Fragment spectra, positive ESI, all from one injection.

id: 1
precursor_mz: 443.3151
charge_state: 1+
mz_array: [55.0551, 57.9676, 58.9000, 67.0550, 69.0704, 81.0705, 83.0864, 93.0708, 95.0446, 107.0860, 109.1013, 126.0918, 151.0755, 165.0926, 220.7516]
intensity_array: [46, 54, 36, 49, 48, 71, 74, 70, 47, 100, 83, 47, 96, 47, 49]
assignment: ["C4H7+", null, null, "C5H7+", "C5H9+", "C6H9+", "C6H11+", "C7H9+", null, "C8H11+", "C8H13+", null, "C9H11O2+", null, null]
Assignment: Ion formula probably C28H43O4+. (p = 0.68). Retention time: 270 s.

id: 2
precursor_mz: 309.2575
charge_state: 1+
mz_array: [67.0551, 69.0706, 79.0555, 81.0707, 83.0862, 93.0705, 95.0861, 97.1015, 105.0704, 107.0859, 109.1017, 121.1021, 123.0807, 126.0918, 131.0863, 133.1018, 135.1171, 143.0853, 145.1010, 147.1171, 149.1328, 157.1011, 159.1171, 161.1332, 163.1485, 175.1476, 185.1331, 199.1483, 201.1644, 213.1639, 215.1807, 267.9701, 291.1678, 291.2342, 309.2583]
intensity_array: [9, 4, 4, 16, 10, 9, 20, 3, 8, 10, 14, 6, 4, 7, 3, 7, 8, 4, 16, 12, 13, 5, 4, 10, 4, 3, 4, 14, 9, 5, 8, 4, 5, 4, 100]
assignment: ["C5H7+", "C5H9+", null, "C6H9+", "C6H11+", "C7H9+", "C7H11+", "C7H13+", "C8H9+", "C8H11+", "C8H13+", "C9H13+ (loss of C14H20)", null, null, "C10H11+ (loss of C13H22)", "C10H13+ (loss of C13H20)", "C10H15+ (loss of C13H18)", "C11H11+ (loss of C12H22)", "C11H13+ (loss of C12H20)", "C11H15+ (loss of C12H18)", "C11H17+ (loss of C12H16)", "C12H13+ (loss of C11H20)", "C12H15+ (loss of C11H18)", "C12H17+ (loss of C11H16)", "C12H19+ (loss of C11H14)", "C13H19+ (loss of C10H14)", "C14H17+ (loss of C9H16)", "C15H19+ (loss of C8H14)", "C15H21+ (loss of C8H12)", "C16H21+ (loss of C7H12)", "C16H23+ (loss of C7H10)", null, null, null, "precursor"]
Assignment: Ion formula probably C23H33+. (p = 0.82). Retention time: 270 s.

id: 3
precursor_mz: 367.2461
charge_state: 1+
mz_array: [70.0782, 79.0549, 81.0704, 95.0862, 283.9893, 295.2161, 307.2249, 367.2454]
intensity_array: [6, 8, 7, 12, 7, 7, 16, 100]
assignment: [null, "C6H7+", "C6H9+", "C7H11+", null, null, "C17H32NaO3+ (loss of C2H4O2)", "precursor"]
Assignment: Likely formula C19H36O5 ([M+Na]+, ion C19H36NaO5+). (p = 0.70). Retention time: 276 s.
Structure candidates for C19H36O5 [M+Na]+, most likely first: bempedoic acid, CC(C)(CCCCCC(O)CCCCCC(C)(C)C(=O)O)C(=O)O: 0.15; other: 0.85

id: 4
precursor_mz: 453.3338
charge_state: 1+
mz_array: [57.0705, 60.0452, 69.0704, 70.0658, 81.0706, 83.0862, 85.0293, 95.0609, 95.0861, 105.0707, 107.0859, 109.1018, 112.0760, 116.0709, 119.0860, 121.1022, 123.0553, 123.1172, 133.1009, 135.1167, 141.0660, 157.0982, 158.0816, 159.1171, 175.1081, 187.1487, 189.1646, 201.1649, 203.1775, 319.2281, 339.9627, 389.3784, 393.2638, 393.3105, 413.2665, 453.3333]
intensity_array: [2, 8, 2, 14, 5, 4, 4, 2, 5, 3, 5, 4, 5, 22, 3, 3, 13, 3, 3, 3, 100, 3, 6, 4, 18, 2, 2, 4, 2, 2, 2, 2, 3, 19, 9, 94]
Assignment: Candidate ion formulas, none certain: C25H45N2O5+ 0.11. Fragments with one fitting formula: 158.0816 C7H12NO3+, 141.0660 C6H9N2O2+, 123.0553 C6H7N2O+, 116.0709 C5H10NO2+, 70.0658 C4H8N+. Retention time: 276 s.

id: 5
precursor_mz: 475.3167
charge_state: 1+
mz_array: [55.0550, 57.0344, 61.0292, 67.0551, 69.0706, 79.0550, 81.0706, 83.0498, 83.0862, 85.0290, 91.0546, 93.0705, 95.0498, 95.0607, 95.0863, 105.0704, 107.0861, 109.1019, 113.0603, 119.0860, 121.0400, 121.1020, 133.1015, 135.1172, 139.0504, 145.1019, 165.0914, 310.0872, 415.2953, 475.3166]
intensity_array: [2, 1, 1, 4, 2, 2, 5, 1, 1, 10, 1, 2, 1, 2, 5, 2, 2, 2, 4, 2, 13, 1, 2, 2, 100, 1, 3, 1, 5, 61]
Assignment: Candidate ion formulas, none certain: C27H43N2O5+ 0.70. Under C27H43N2O5+: main product ions: 415.2953 C25H39N2O3+, 139.0504 C6H7N2O2+, 121.0400 C6H5N2O+, 95.0863 C7H11+, 85.0290 C4H5O2+, 81.0706 C6H9+, 67.0551 C5H7+. Retention time: 281 s.

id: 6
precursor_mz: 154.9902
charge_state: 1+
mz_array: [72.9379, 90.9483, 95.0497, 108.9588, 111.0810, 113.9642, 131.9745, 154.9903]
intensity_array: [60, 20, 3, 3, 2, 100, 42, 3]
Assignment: Likely inorganic or metal-containing ion. (p = 0.80). Retention time: 286 s.

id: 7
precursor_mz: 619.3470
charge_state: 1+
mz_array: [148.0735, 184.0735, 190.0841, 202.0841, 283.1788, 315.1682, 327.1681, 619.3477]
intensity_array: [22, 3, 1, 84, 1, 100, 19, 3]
assignment: ["C7H11NNaO+", null, null, "C10H13NNaO2+", null, null, null, "precursor"]
Assignment: [M+Na]+ of C33H48N4O6, probably Stercobilinogen, CCC1C(=O)NC(Cc2[nH]c(Cc3[nH]c(CC4NC(=O)C(C)C4CC)c(C)c3CCC(=O)O)c(CCC(=O)O)c2C)C1C. (p = 0.77). Retention time: 263 s.
Structure candidates for C33H48N4O6 [M+Na]+, most likely first: Stercobilinogen, CCC1C(=O)NC(Cc2[nH]c(Cc3[nH]c(CC4NC(=O)C(C)C4CC)c(C)c3CCC(=O)O)c(CCC(=O)O)c2C)C1C: 0.77; other: 0.23

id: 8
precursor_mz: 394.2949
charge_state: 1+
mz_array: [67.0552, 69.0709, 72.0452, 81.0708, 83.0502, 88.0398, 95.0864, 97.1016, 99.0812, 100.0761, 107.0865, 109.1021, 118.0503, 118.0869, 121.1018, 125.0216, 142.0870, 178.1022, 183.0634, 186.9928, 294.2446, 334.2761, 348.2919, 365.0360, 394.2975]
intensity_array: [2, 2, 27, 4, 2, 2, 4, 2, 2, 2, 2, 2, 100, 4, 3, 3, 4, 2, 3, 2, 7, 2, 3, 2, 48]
assignment: [null, null, "C3H6NO+", "C6H9+", null, null, "C7H11+", null, null, null, null, null, "C4H8NO3+", null, null, null, "C7H12NO2+", null, null, null, "C18H32NO2+ (loss of C5H8O2)", null, null, null, "precursor"]
Assignment: Ion formula probably C23H40NO4+. This scan alone may not settle the call. (p = 0.76). Retention time: 285 s.

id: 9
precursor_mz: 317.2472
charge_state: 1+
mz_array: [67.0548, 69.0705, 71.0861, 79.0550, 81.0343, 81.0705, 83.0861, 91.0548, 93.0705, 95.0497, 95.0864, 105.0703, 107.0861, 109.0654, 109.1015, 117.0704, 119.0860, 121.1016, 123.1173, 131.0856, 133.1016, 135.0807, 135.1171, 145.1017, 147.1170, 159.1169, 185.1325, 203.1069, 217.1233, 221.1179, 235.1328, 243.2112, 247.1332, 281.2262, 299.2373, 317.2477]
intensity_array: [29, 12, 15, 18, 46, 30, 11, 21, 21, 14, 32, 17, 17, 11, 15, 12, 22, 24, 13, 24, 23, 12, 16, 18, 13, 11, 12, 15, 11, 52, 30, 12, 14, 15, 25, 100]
assignment: ["C5H7+", "C5H9+", "C5H11+", "C6H7+", "C5H5O+", "C6H9+", "C6H11+", "C7H7+", "C7H9+", "C6H7O+", "C7H11+", "C8H9+", "C8H11+", "C7H9O+", "C8H13+", "C9H9+", "C9H11+ (loss of C12H22O2)", "C9H13+ (loss of C12H20O2)", "C9H15+ (loss of C12H18O2)", "C10H11+ (loss of C11H22O2)", "C10H13+ (loss of C11H20O2)", "C9H11O+ (loss of C12H22O)", "C10H15+ (loss of C11H18O2)", "C11H13+ (loss of C10H20O2)", "C11H15+ (loss of C10H18O2)", "C12H15+ (loss of C9H18O2)", "C14H17+ (loss of C7H16O2)", "C13H15O2+ (loss of C8H18)", "C14H17O2+ (loss of C7H16)", null, null, "C18H27+ (loss of C3H6O2)", null, "C21H29+ (loss of 2 H2O)", "C21H31O+ (loss of H2O)", "precursor"]
Assignment: The ion is C21H33O2+. (p = 1.00). Retention time: 280 s.
Structure candidates for C21H32O2 [M+H]+, most likely first: 5beta-pregnan-3,20-dione, CC(=O)C1CCC2C3CCC4CC(=O)CCC4(C)C3CCC12C: 0.06; pregn-20-yne-3,17-diol, (3alpha,5beta,17alpha)-, C#CC1(O)CCC2C3CCC4CC(O)CCC4(C)C3CCC21C: 0.05; other: 0.89

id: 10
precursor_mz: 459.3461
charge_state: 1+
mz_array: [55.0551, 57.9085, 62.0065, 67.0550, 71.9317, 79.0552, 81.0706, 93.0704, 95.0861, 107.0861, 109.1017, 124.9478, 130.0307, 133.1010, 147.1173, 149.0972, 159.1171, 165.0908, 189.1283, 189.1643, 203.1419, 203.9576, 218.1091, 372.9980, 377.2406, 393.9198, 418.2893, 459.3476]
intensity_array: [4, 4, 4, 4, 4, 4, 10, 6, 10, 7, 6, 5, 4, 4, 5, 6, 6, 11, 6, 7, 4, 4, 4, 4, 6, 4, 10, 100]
assignment: ["C4H7+", null, null, "C5H7+", null, "C6H7+", "C6H9+", "C7H9+", "C7H11+", "C8H11+", "C8H13+", null, null, "C10H13+", "C11H15+", "C10H13O+", "C12H15+", "C10H13O2+", "C13H17O+", "C14H21+", null, null, "C17H14+•", null, null, null, null, "precursor"]
Assignment: Ion formula probably C29H47O4+. The call may need more than this one scan. (p = 0.57). Retention time: 291 s.

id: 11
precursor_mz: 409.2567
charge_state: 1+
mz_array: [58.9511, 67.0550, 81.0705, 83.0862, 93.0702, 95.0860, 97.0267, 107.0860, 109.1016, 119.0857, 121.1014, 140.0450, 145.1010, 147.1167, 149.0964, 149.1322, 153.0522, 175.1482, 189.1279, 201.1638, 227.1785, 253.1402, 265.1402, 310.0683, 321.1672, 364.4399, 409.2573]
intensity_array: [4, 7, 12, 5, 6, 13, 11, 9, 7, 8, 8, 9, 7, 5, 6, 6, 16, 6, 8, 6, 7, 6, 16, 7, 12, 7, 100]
assignment: [null, "C5H7+", "C6H9+", "C6H11+", "C7H9+", "C7H11+", "C3H6NaO2+", "C8H11+", "C8H13+", "C9H11+", "C9H13+", null, "C11H13+", "C11H15+", "C10H13O+", "C11H17+", "C6H10NaO3+", "C13H19+", "C13H17O+", "C15H21+", null, null, null, null, "C16H26NaO5+ (loss of C5H12O)", null, "precursor"]
Assignment: Ion formula probably C21H38NaO6+. This ion alone may not settle the call. (p = 0.58). Retention time: 271 s.

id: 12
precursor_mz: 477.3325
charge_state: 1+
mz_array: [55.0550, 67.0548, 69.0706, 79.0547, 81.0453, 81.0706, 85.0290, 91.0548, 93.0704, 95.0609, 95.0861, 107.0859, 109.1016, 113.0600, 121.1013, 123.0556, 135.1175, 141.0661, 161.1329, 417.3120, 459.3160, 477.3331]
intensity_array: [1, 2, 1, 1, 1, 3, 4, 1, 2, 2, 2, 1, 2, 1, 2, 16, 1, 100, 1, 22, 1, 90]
assignment: [null, null, null, null, null, null, "C4H5O2+", null, null, null, null, null, null, null, null, "C6H7N2O+", null, "C6H9N2O2+", null, "C25H41N2O3+ (loss of C2H4O2)", null, "precursor"]
Assignment: Ion formula probably C27H45N2O5+. (p = 0.81). Retention time: 271 s.

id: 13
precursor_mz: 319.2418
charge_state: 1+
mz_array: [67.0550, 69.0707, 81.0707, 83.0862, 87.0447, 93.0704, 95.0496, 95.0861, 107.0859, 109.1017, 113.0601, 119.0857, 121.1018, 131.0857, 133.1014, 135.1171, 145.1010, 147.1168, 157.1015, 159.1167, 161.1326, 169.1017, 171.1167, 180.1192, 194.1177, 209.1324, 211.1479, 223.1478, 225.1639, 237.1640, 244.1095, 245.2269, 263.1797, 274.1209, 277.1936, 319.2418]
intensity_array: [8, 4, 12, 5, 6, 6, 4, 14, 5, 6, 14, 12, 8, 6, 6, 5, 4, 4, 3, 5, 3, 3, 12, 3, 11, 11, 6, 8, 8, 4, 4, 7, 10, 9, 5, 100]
assignment: ["C5H7+", "C5H9+", "C6H9+", "C6H11+", null, "C7H9+", null, "C7H11+", "C8H11+", "C8H13+", null, "C9H11+", "C9H13+ (loss of C15H18)", "C10H11+ (loss of C14H20)", "C10H13+ (loss of C14H18)", "C10H15+ (loss of C14H16)", "C11H13+ (loss of C13H18)", "C11H15+ (loss of C13H16)", "C12H13+ (loss of C12H18)", "C12H15+ (loss of C12H16)", "C12H17+ (loss of C12H14)", "C13H13+ (loss of C11H18)", "C13H15+ (loss of C11H16)", null, null, "C16H17+ (loss of C8H14)", "C16H19+ (loss of C8H12)", "C17H19+ (loss of C7H12)", "C17H21+ (loss of C7H10)", "C18H21+ (loss of C6H10)", null, null, "C20H23+ (loss of C4H8)", null, null, "precursor"]
Assignment: Ion formula probably C24H31+. This ion alone may not settle the call. (p = 0.82). Retention time: 277 s.

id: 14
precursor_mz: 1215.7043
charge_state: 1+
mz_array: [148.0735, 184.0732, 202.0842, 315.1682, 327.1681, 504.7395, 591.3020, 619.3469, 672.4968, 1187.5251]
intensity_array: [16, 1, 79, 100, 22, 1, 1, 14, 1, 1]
assignment: ["C7H11NNaO+", null, null, null, null, null, null, null, null, null]
Assignment: Ion formula probably C66H96N8NaO12+. Likely class: Tetrapyrroles and derivatives. (p = 0.88). Retention time: 265 s.
Structure candidates for C33H48N4O6 [2M+Na]+, most likely first: Stercobilinogen, CCC1C(=O)NC(Cc2[nH]c(Cc3[nH]c(CC4NC(=O)C(C)C4CC)c(C)c3CCC(=O)O)c(CCC(=O)O)c2C)C1C: 0.30; other: 0.70

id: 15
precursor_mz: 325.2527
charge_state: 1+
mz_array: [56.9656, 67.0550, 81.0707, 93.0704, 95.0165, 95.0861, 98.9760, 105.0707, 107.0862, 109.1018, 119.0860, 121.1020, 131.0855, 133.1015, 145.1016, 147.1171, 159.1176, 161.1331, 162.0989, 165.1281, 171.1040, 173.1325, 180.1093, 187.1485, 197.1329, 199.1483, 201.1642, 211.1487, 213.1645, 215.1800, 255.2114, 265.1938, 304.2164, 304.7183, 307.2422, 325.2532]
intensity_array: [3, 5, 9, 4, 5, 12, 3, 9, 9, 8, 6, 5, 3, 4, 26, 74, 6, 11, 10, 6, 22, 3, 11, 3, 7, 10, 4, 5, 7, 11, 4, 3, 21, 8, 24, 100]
assignment: [null, "C5H7+", "C6H9+", "C7H9+", null, "C7H11+", null, "C8H9+", "C8H11+", "C8H13+", "C9H11+", "C9H13+", "C10H11+ (loss of C13H22O)", "C10H13+ (loss of C13H20O)", "C11H13+ (loss of C12H20O)", "C11H15+ (loss of C12H18O)", "C12H15+ (loss of C11H18O)", "C12H17+ (loss of C11H16O)", null, "C11H17O+ (loss of C12H16)", null, null, null, "C14H19+ (loss of C9H14O)", "C15H17+ (loss of C8H16O)", "C15H19+ (loss of C8H14O)", "C15H21+ (loss of C8H12O)", "C16H19+ (loss of C7H14O)", "C16H21+ (loss of C7H12O)", "C16H23+ (loss of C7H10O)", "C19H27+ (loss of C4H6O)", null, null, null, "C23H31+ (loss of H2O)", "precursor"]
Assignment: The ion is C23H33O+. This scan alone may not settle the call. (p = 0.94). Retention time: 281 s.

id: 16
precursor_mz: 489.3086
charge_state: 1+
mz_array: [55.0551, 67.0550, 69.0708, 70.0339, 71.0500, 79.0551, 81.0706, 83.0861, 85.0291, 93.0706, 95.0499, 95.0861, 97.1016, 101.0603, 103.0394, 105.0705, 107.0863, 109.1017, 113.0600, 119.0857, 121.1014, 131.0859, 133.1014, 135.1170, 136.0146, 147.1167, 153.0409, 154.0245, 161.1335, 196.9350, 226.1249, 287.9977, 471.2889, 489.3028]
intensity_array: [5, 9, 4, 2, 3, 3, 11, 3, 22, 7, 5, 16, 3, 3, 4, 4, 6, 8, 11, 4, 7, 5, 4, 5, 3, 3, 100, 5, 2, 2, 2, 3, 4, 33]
assignment: ["C4H7+", "C5H7+", null, null, null, null, "C6H9+", null, "C4H5O2+", "C7H9+", "C6H7O+", "C7H11+", null, null, null, null, "C8H11+", "C8H13+", "C6H9O2+", null, "C9H13+", "C10H11+", "C10H13+", "C10H15+", null, null, "C5H5N4O2+", "C5H4N3O3+", null, null, null, null, null, "precursor"]
Assignment: Ion formula probably C26H41N4O5+. (p = 0.53). Retention time: 279 s.

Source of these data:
Sample origin: Homo sapiens
MS platform: Q Exactive
Material: feces
Time: visit T2
Clinical group: rheumatoid arthritis
Extract: methanol-water (1:1)
Treatment: anti-inflammatory diet
Method: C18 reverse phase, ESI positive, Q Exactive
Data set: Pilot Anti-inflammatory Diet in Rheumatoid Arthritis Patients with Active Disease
